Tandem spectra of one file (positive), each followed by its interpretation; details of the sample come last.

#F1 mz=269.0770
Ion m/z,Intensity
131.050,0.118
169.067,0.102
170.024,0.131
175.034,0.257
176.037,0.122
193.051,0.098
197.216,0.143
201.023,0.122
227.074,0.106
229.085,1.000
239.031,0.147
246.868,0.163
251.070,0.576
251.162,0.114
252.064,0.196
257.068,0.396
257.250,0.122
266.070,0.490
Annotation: Tentative composition C14H14NaO4+. A better scan would help confirm this. RT = 326 s

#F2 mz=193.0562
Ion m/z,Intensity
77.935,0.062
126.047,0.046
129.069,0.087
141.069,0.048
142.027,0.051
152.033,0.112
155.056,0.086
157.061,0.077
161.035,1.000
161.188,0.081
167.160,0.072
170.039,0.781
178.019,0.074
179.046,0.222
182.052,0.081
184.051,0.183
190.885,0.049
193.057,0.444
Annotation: Likely calcium adduct ion: CaC6H17O2S+. RT = 330 s

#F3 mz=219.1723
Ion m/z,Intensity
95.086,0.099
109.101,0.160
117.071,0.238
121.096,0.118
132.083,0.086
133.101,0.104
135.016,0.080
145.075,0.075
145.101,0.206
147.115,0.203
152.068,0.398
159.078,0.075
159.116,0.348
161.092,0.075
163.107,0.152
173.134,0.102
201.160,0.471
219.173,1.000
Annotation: Composition C15H23O+; not identified further. A better scan would help confirm this. RT = 333 s

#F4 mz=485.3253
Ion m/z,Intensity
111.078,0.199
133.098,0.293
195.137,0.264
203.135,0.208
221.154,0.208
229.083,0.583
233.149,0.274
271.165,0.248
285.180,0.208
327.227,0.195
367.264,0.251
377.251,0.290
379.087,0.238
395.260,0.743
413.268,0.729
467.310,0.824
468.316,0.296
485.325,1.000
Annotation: Composition C30H45O5+; not identified further. RT = 335 s

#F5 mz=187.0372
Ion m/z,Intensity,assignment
115.053,0.037,C9H7+ (loss of C2O3)
119.874,0.017,
121.065,0.011,
125.129,0.009,
128.061,0.009,
129.067,0.009,
131.017,0.016,
131.048,0.232,C9H7O+ (loss of C2O2)
132.051,0.059,
133.060,0.018,
143.085,0.012,
157.978,0.009,
159.042,0.069,C10H7O2+ (loss of CO)
160.046,0.013,
162.051,0.012,
163.028,0.022,
185.060,0.013,
187.038,1.000,precursor
Annotation: C11H7O3+; most likely C11H6O3 as [M+H]+. No structure assigned. A better scan would help confirm this. RT = 329 s.
Structure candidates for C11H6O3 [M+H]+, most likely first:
- angelicin, O=c1ccc2ccc3occc3c2o1 (0.18)
- Pseudoisopsoralen, O=c1ccc2ccc3ccoc3c2o1 (0.09)
- Psoralen, O=c1ccc2cc3ccoc3cc2o1 (0.07)
- pyrano[3,2-b][1]benzofuran-2-one, O=c1ccc2oc3ccccc3c2o1 (0.07)
- furo[2,3-f]chromen-9-one, O=c1ccoc2ccc3ccoc3c12 (0.06)
- other (0.53)

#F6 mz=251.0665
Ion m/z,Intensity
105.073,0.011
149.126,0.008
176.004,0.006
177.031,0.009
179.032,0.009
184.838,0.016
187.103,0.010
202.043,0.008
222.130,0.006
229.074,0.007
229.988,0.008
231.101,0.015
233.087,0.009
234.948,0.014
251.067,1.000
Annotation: Composition C14H12NaO3+; not identified further. This ion alone may not settle the call. RT = 321 s

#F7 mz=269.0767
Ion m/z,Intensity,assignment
155.057,0.100,
181.055,0.100,
185.059,0.363,C12H9O2+ (loss of C2H5NaO2)
186.040,0.104,
186.064,0.139,
213.054,0.332,C13H9O3+ (loss of CH5NaO)
214.062,0.351,
221.010,0.096,
229.083,0.923,
239.017,0.116,
251.067,1.000,C14H12NaO3+ (loss of H2O)
251.176,0.112,
252.073,0.162,
257.056,0.100,
260.768,0.112,
266.077,0.290,
267.075,0.278,
269.075,0.471,precursor
Annotation: Tentative composition C14H14NaO4+. A better scan would help confirm this. RT = 323 s

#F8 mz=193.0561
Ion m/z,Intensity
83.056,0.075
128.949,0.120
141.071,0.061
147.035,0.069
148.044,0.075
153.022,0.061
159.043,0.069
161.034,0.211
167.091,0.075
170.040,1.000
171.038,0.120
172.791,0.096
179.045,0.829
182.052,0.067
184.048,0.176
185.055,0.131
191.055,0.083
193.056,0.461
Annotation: Likely calcium adduct ion: CaC6H17O2S+. RT = 322 s

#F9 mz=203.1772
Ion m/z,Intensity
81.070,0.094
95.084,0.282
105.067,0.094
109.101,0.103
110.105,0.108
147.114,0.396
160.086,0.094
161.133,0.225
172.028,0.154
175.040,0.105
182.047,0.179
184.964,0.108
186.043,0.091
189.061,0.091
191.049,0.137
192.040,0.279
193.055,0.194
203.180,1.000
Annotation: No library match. No confident formula. Losses from the precursor: C4H8 to 147.114. Low-mass fragments fit 109.101 C8H13+, 81.070 C6H9+. RT = 342 s

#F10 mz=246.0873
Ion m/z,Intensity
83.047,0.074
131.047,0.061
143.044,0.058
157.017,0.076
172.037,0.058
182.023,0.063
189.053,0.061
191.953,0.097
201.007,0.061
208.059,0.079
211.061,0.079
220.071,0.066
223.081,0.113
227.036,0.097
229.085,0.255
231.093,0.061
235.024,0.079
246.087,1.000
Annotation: Composition C15H13NNaO+; not identified further. This ion alone may not settle the call. RT = 342 s

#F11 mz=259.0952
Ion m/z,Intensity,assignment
171.082,0.022,
175.075,0.022,C11H11O2+ (loss of C4H4O2)
185.058,0.014,C12H9O2+ (loss of C3H6O2)
201.050,0.076,
203.033,0.024,C11H7O4+ (loss of C4H8)
205.044,0.020,
213.055,0.047,
216.936,0.016,
227.071,0.189,
228.075,0.038,
229.048,0.314,C13H9O4+ (loss of C2H6)
229.088,0.017,
230.053,0.028,
234.938,0.015,
244.073,0.052,
252.943,0.024,
253.955,0.017,
259.095,1.000,precursor
Annotation: Composition C15H15O4+; not identified further. A better scan would help confirm this. RT = 344 s.
Structure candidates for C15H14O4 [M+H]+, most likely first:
- Alloxanthoxyletin, COc1cc2oc(=O)ccc2c2c1C=CC(C)(C)O2 (0.14)
- Xanthoxyletin, COc1c2c(cc3oc(=O)ccc13)OC(C)(C)C=C2 (0.05)
- 5-Methoxyseselin, COc1cc2c(c3oc(=O)ccc13)C=CC(C)(C)O2 (0.04)
- 4-methoxy-8,8-dimethylpyrano[2,3-f]chromen-2-one, COc1cc(=O)oc2c3c(ccc12)OC(C)(C)C=C3 (0.04)
- other (0.73)

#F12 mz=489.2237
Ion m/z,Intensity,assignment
189.054,0.024,C11H9O3+
190.063,0.017,
229.084,0.019,
261.113,0.014,
264.096,0.030,
373.173,0.055,C23H26NaO3+
383.230,0.019,C26H32NaO+
401.240,0.085,C26H34NaO2+ (loss of C2O4)
402.244,0.045,
414.271,0.015,
445.231,0.191,C27H34NaO4+ (loss of CO2)
446.233,0.043,
446.853,0.020,
464.873,0.016,
468.320,0.026,
486.276,0.014,
487.162,0.017,
489.224,1.000,precursor
Annotation: C28H34NaO6+; most likely C28H34O6 as [M+Na]+. No structure assigned. A better scan would help confirm this. RT = 338 s

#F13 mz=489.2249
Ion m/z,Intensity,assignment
251.073,0.137,
259.104,0.092,
261.182,1.000,
262.187,0.450,
269.085,0.127,
371.255,0.109,
373.171,0.163,
428.863,0.176,
429.845,0.099,
445.228,0.150,C27H34NaO4+ (loss of CO2)
446.752,0.094,
446.867,0.109,
460.005,0.094,
464.874,0.198,
469.150,0.099,
470.105,0.094,
487.154,0.104,
489.222,0.853,precursor
Annotation: C28H34NaO6+; most likely C28H34O6 as [M+Na]+. No structure assigned. A better scan would help confirm this. RT = 341 s

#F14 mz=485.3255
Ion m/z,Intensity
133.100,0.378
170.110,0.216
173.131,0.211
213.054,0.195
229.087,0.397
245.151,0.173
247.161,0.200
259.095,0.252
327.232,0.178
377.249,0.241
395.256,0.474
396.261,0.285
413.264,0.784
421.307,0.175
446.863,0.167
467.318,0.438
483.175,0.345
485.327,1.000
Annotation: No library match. No confident formula. Losses from the precursor: CH2O2 + H2O to 421.307. RT = 334 s

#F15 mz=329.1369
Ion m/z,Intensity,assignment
83.049,0.033,C5H7O+
227.070,0.026,C14H11O3+
228.065,0.027,
243.064,0.033,C14H11O4+ (loss of C5H10O)
245.073,0.042,
257.078,0.077,C15H13O4+ (loss of C4H8O)
269.082,0.038,
271.093,0.099,C16H15O4+ (loss of C3H6O)
272.101,0.021,
281.074,0.053,
285.116,0.021,
299.127,0.206,C18H19O4+ (loss of CH2O)
300.128,0.021,
311.131,0.060,
316.090,0.028,
327.119,0.048,
327.147,0.034,
329.137,1.000,precursor
Annotation: Tentative composition C19H21O5+. A better scan would help confirm this. RT = 343 s

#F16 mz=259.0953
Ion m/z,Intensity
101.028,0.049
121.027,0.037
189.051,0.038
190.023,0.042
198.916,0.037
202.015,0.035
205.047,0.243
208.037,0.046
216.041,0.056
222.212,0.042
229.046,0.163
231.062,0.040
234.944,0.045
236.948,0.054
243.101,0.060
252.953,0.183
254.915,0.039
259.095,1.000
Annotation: Composition C15H15O4+; not identified further. A better scan would help confirm this. RT = 338 s

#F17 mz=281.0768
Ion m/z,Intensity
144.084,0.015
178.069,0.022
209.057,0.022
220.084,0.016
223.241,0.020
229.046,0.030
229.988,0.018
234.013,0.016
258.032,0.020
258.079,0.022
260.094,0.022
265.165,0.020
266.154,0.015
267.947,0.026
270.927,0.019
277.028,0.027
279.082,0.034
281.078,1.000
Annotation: Tentative composition C15H14NaO4+. A better scan would help confirm this. RT = 345 s

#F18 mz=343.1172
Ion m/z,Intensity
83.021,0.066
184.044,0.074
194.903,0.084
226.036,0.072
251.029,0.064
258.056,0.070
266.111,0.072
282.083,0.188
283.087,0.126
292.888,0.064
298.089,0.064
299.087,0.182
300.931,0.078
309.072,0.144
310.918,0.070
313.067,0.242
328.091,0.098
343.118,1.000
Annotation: C19H19O6+; most likely C19H18O6 as [M+H]+. No structure assigned. RT = 319 s

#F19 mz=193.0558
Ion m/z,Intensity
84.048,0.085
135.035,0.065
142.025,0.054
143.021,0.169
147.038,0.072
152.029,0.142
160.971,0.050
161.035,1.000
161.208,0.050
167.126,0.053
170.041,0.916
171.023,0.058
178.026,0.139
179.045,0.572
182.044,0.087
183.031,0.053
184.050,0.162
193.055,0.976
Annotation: Likely calcium adduct ion: CaC6H17O2S+. RT = 330 s

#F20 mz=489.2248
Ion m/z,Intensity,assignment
189.054,0.042,C11H9O3+
195.112,0.019,
229.079,0.025,
259.095,0.029,C15H15O4+
261.183,0.031,
265.083,0.017,
373.171,0.054,C23H26NaO3+
383.238,0.018,
401.243,0.094,
445.232,0.116,C27H34NaO4+ (loss of CO2)
446.230,0.018,
446.256,0.021,
446.861,0.019,
465.869,0.021,
469.248,0.026,
487.189,0.031,
487.349,0.019,
489.222,1.000,precursor
Annotation: C28H34NaO6+; most likely C28H34O6 as [M+Na]+. No structure assigned. A better scan would help confirm this. RT = 339 s

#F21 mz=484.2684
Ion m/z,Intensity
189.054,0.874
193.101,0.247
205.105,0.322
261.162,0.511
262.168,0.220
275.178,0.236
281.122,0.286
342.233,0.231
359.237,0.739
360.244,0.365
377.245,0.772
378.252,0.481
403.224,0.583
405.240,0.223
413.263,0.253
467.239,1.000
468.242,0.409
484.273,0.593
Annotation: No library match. No confident formula. Losses from the precursor: NH3 to 467.239. RT = 339 s

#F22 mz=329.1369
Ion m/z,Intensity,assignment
149.057,0.035,C9H9O2+
175.035,0.051,
183.078,0.036,C13H11O+
187.033,0.071,
198.060,0.032,
203.027,0.038,
215.030,0.077,C12H7O4+
215.068,0.051,C13H11O3+
229.084,0.038,C14H13O3+
235.020,0.029,
257.080,0.421,C15H13O4+ (loss of C4H8O)
258.084,0.053,
259.096,0.054,C15H15O4+ (loss of C4H6O)
273.079,0.058,
311.122,0.085,
327.126,0.031,
327.156,0.104,
329.136,1.000,precursor
Annotation: Tentative composition C19H21O5+. A better scan would help confirm this. RT = 336 s

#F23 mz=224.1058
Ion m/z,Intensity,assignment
84.963,0.041,
95.045,0.028,
105.033,1.000,C7H5O+
106.038,0.106,
123.041,0.051,
158.044,0.034,
158.973,0.046,
160.958,0.028,
174.983,0.044,
176.978,0.058,
182.991,0.036,
199.997,0.103,
200.964,0.037,
205.192,0.031,
207.081,0.033,
207.980,0.031,
209.043,0.035,
224.106,0.464,precursor
Annotation: Composition C15H14NO+; not identified further. A better scan would help confirm this. RT = 340 s

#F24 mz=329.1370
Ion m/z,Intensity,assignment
171.044,0.040,C11H7O2+
215.031,0.043,C12H7O4+
215.069,0.047,C13H11O3+
228.070,0.034,
229.044,0.033,
229.084,0.067,C14H13O3+
245.074,0.063,
257.079,0.096,C15H13O4+ (loss of C4H8O)
269.084,0.050,
271.097,0.166,C16H15O4+ (loss of C3H6O)
281.076,0.061,C17H13O4+ (loss of C2H8O)
285.114,0.082,
299.125,0.268,C18H19O4+ (loss of CH2O)
300.128,0.045,
307.079,0.033,
311.128,0.056,C19H19O4+ (loss of H2O)
327.127,0.087,
329.136,1.000,precursor
Annotation: Tentative composition C19H21O5+. RT = 344 s

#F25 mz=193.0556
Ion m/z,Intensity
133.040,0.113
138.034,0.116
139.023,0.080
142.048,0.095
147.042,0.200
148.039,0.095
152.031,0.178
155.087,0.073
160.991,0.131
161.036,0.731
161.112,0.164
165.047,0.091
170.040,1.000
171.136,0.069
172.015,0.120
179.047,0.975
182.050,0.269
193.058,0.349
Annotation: Likely calcium adduct ion: CaC6H17O2S+. RT = 327 s

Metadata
Organism or sample type: Citrus sinensis
Mass spectrometer: maXis 4G
Preparation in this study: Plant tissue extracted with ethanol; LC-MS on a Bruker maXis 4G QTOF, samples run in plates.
Health: Sick
Strain: Parson Brown
Material: Budwood
Genotype: rootstock: Sour Orange
Hlb disease rating: 3
Dataset: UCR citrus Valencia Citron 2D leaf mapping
